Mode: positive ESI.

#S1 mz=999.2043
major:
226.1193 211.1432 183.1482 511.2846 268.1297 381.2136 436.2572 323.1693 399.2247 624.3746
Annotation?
No formula scored well. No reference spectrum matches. Elutes at 312 s.

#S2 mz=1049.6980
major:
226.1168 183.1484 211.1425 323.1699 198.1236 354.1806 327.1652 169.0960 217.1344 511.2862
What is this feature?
No formula scored well. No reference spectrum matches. Elutes at 321 s.

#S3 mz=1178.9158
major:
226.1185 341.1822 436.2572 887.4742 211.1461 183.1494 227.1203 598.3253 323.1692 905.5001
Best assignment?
No formula scored well. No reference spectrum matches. Elutes at 304 s.

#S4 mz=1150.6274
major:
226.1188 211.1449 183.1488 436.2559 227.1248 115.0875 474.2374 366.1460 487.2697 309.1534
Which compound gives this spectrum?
Fragments with one fitting formula: 115.0875 C5H11N2O+. No formula scored well. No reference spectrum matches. Elutes at 303 s.

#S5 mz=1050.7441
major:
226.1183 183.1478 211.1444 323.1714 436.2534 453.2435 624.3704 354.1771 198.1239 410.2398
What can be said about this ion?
No formula scored well. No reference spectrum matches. Elutes at 317 s.

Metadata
Species: Homo sapiens
Instrument: maXis
Extract: methanol-water (4:1)
Method: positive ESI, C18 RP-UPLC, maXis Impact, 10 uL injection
Clinical group: healthy
Material: breast milk
Accession: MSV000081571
